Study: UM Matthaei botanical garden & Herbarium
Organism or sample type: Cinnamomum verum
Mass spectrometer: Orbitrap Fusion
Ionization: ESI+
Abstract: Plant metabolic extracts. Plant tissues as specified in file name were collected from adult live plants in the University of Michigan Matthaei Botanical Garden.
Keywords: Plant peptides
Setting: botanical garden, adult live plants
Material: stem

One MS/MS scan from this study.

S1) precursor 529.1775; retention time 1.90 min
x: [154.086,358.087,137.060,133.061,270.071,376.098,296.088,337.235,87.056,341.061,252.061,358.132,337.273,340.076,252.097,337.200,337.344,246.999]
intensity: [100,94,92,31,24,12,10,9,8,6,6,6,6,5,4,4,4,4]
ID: Small ions: 154.086 C8H12NO2+, 87.056 C3H7N2O+.
